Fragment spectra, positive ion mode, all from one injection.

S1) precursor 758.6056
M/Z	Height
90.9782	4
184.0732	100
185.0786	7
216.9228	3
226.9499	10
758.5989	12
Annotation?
Best ion formula, uncertain: C43H85NO7P+. Likely class: Glycerophospholipids. Observed at 680 s.

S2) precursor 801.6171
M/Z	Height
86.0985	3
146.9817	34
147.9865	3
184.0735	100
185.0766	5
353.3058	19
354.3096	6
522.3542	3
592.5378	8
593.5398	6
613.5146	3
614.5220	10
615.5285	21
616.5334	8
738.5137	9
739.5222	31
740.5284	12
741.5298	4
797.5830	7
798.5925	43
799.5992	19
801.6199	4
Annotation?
Best ion formula, uncertain: C44H86N2O8P+. This ion alone may not settle the call. Observed at 586 s.

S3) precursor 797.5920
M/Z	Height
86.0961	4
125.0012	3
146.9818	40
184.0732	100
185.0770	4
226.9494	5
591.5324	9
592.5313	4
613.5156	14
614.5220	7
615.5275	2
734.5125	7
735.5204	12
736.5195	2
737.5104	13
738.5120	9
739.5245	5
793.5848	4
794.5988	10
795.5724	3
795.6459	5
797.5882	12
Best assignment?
Best ion formula, uncertain: C45H83NO8P+. Observed at 677 s.

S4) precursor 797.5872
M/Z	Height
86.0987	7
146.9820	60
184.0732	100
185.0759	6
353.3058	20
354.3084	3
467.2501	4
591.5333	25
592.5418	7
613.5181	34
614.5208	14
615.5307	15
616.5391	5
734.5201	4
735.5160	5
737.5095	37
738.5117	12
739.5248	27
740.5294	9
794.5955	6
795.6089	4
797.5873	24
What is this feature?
Best ion formula, uncertain: C45H83NO8P+. Observed at 541 s.

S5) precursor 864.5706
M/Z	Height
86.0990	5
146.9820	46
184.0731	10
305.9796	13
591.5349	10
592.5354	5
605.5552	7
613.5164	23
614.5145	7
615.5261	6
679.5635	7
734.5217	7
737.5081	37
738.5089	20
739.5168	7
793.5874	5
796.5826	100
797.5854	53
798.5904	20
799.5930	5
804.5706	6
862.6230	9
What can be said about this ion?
Best ion formula, uncertain: C46H84NNaO10P+. This ion alone may not settle the call. Observed at 586 s.

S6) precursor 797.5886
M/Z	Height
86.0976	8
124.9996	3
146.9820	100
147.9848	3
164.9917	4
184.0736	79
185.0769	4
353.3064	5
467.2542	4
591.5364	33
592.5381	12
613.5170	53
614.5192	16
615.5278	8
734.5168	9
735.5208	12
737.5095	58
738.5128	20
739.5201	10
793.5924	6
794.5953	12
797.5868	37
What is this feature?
Best ion formula, uncertain: C45H83NO8P+. The selected precursor is its M+1 isotope peak. Observed at 608 s.

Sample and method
Mass spectrometer: maXis
Run type: blank
Method: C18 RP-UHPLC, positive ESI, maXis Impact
Data set: Sytem wide MS class 2018 Food group 1 meat
MassIVE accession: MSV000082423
